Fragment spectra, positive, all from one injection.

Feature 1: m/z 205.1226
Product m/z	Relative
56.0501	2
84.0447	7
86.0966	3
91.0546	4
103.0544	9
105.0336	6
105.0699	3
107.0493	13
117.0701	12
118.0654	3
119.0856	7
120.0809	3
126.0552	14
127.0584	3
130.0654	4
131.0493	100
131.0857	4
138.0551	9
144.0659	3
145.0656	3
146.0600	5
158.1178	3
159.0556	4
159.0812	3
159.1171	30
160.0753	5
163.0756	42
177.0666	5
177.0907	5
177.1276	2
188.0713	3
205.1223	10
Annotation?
Precursor loses C3H6 to 163.0756, CH2O2 to 159.1171. Fragment formulas: 163.0756 C10H11O2+, 159.1171 C12H15+, 131.0493 C9H7O+. The ion is C13H17O2+. Confidence 0.99. tR 25 s.
Structure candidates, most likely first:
0.28 2-Hydroxyibuprofen, CC(C(=O)O)c1ccc(CC(C)(C)O)cc1 as [M+H-H2O]+
0.05 3-Isovalidene-3alpha,4-dihydrophthalide, CC(C)CC=C1OC(=O)C2=CC=CCC12 as [M+H]+
0.67 none of these

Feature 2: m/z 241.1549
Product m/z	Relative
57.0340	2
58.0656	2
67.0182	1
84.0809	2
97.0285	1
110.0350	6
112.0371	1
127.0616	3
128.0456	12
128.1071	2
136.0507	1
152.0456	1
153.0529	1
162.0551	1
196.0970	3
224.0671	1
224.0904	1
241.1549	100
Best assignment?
Precursor loses C2H7N to 196.0970. Tentative composition C12H21N2O3+. This spectrum alone may not be enough to confirm it. tR 35 s.

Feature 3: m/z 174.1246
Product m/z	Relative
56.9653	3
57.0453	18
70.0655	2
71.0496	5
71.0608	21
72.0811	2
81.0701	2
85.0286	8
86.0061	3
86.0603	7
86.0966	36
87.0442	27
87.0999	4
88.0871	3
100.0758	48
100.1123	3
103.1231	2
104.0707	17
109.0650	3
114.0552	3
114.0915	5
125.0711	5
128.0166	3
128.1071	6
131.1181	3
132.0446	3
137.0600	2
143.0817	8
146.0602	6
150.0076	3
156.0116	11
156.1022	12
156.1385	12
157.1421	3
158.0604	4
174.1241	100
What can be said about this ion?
Precursor loses CH5N to 143.0817. Ion C7H16N3O2+, likely [M+H]+ of C7H15N3O2; structure open. Likely class: Carboxylic acids and derivatives. Confidence 0.81. tR 36 s.

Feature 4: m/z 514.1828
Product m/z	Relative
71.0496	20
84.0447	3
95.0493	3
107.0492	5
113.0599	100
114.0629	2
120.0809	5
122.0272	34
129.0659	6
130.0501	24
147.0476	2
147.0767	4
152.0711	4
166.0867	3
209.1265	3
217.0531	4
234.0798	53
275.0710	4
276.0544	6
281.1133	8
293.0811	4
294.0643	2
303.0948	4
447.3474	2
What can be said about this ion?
Low-mass fragments fit 130.0501 C5H8NO3+, 129.0659 C5H9N2O2+, 71.0496 C4H7O+. tR 41 s.

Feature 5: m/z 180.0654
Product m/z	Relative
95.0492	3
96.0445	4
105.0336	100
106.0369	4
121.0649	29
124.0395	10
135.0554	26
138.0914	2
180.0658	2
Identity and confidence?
Precursor loses C2H5NO2 to 105.0336. Likely Hippuric acid, O=C(O)CNC(=O)c1ccccc1 (C9H9NO3, [M+H]+). Likely class: Benzene and substituted derivatives. Confidence 0.89. tR 44 s.
Structure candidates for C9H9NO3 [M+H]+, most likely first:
0.89 Hippuric acid, O=C(O)CNC(=O)c1ccccc1
0.11 none of these

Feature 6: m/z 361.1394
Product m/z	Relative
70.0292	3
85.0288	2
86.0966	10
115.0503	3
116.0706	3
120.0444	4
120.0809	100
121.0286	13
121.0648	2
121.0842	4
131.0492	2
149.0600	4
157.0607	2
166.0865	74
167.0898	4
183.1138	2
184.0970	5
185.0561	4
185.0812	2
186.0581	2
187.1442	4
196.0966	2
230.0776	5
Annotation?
Ion C18H21N2O6+, likely [M+H]+ of C18H20N2O6; structure open. Likely class: Carboxylic acids and derivatives. Confidence 0.80. tR 48 s.

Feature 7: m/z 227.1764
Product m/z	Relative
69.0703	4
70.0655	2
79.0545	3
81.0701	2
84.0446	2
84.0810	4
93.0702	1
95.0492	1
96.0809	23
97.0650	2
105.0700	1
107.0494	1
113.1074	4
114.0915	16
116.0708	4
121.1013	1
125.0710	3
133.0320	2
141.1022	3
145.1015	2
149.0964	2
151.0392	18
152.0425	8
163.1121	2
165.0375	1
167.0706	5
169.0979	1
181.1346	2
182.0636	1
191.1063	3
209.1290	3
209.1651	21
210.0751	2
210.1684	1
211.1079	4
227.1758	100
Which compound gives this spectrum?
Precursor loses H2O to 209.1651. Tentative composition C12H23N2O2+. Confidence 0.53. tR 54 s.

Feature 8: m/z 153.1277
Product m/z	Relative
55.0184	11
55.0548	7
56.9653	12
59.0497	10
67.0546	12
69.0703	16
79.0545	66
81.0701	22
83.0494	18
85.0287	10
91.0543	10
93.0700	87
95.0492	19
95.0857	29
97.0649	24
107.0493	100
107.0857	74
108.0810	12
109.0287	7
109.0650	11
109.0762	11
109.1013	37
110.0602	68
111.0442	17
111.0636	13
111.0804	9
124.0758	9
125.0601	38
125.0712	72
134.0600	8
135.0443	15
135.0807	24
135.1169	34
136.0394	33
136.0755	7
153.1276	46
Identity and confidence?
Precursor loses H2O to 135.1169, C2H6O to 107.0857, C4H8 to 97.0649. Peaks explained: 135.1169 C10H15+, 109.1013 C8H13+, 107.0857 C8H11+, 95.0857 C7H11+, 93.0700 C7H9+, 79.0545 C6H7+. The ion is C10H17O+. Confidence 1.00. tR 72 s.
Structure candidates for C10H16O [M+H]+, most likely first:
0.25 Perillyl alcohol, C=C(C)C1CC=C(CO)CC1
0.13 Pulegone, CC(C)=C1CCC(C)CC1=O
0.06 dihydrocarvone, C=C(C)C1CCC(C)C(=O)C1
0.56 none of these

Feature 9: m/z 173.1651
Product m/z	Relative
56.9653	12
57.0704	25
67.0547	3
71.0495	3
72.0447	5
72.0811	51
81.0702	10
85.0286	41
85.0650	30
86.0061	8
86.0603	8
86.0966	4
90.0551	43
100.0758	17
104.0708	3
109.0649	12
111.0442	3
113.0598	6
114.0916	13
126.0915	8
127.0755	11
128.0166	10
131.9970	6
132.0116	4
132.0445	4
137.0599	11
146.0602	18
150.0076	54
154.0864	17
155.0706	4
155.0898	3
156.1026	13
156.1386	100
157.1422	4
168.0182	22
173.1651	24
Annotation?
Precursor loses NH3 to 156.1386, C3H9N to 114.0916. Ion C9H21N2O+, likely [M+H]+ of C9H20N2O; structure open. Much of the strong signal is not assigned to this ion. tR 78 s.

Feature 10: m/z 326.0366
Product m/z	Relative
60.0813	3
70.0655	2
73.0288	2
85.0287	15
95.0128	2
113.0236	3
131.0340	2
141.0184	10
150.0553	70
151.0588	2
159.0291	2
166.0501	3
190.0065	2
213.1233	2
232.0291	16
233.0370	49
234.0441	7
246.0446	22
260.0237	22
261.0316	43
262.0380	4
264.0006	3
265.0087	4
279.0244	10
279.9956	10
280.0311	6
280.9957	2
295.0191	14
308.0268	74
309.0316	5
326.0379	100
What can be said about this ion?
Precursor loses H2O to 308.0268, C2H6O to 279.9956. Main product ions: 308.0268 C11H10N5O2S2+, 260.0237 C10H6N5O2S+, 150.0553 C8H8NO2+. Likely Urothion, CSc1c(C(O)CO)sc2nc3nc(N)[nH]c(=O)c3nc12 (C11H11N5O3S2, [M+H]+). Confidence 0.77. tR 91 s.
Structure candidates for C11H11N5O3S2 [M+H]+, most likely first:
0.77 Urothion, CSc1c(C(O)CO)sc2nc3nc(N)[nH]c(=O)c3nc12
0.23 none of these

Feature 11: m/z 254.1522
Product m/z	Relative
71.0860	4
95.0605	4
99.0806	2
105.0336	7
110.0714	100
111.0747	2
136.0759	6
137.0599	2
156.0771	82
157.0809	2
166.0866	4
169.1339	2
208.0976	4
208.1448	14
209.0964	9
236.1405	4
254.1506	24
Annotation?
Likely 2-(hexanoylamino)-3-(1H-imidazol-5-yl)propanoic acid, CCCCCC(=O)NC(Cc1cnc[nH]1)C(=O)O or a close isomer (C12H19N3O3, [M+H]+). Likely class: Carboxylic acids and derivatives. Confidence 0.90. tR 98 s.
Structure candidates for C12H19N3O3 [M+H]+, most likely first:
0.37 2-(hexanoylamino)-3-(1H-imidazol-5-yl)propanoic acid, CCCCCC(=O)NC(Cc1cnc[nH]1)C(=O)O
0.04 His-C6:0, CCCCCC(=O)NC(Cc1ncc[nH]1)C(=O)O
0.59 none of these

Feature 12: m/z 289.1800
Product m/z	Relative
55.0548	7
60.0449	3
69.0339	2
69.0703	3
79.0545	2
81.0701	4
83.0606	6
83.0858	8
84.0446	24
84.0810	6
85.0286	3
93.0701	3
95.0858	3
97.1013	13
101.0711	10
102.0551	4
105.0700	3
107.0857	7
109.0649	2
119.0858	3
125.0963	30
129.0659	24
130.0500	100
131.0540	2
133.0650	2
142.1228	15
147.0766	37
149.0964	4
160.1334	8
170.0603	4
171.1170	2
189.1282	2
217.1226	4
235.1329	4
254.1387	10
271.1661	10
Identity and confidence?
Tentative composition C18H25O3+. Much of the strong signal is not assigned to this ion. tR 134 s.

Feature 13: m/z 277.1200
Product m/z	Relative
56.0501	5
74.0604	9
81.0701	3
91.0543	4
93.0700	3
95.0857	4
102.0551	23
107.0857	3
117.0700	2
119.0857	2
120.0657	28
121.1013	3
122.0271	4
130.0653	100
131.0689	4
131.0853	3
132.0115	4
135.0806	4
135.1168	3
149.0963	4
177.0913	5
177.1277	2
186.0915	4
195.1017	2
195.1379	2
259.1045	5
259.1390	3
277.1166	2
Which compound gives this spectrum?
Tentative composition C14H17N2O4+. Confidence 0.56. tR 142 s.
Structure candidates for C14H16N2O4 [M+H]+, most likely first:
0.22 3-hydroxy-2-[[2-(1H-indol-3-yl)acetyl]amino]butanoic acid, CC(O)C(NC(=O)Cc1c[nH]c2ccccc12)C(=O)O
0.78 none of these

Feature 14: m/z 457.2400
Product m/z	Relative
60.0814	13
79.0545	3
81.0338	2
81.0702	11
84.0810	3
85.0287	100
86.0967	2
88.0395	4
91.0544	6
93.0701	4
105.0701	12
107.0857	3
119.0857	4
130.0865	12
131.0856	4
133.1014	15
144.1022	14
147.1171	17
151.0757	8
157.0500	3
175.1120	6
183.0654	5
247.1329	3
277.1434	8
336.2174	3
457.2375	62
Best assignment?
Tentative composition C22H37N2O6S+. Confidence 0.58. tR 156 s.

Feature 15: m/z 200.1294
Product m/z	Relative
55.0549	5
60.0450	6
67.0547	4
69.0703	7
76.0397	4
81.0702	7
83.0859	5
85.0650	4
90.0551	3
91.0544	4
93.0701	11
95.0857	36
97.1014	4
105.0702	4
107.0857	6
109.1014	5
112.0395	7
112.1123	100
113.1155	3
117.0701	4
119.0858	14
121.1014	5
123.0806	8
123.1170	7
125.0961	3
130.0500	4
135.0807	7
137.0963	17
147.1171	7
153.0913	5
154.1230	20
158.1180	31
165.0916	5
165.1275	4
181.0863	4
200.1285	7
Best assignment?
Precursor loses C2H2O to 158.1180, CH2O2 to 154.1230. Ion C10H18NO3+, likely [M+H]+ of C10H17NO3; structure open. Likely class: Carboxylic acids and derivatives. Confidence 0.77. tR 173 s.

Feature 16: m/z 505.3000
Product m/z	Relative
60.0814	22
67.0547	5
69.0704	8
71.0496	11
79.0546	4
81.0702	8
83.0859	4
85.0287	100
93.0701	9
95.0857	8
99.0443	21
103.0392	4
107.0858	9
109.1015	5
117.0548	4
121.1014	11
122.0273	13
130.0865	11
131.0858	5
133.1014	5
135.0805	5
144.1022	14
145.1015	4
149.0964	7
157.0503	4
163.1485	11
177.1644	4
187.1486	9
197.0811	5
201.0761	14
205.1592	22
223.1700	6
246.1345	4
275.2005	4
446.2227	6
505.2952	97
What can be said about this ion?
Low-mass fragments fit 144.1022 C7H14NO2+, 85.0287 C4H5O2+, 60.0814 C3H10N+. Possible markers: 85.0287 (the acylcarnitine marker). tR 175 s.

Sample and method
Source: Homo sapiens
Mass spectrometer: Q Exactive
Study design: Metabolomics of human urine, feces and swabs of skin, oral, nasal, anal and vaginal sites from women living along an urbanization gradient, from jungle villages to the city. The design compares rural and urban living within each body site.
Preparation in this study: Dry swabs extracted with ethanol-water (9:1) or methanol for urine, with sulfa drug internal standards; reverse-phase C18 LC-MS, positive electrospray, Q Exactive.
Sample metadata: clinical group: healthy; extract: methanol; material: urine; method: C18 positive ESI, Q Exactive
Dataset: Amerindians UrbanizationGradient
Accession: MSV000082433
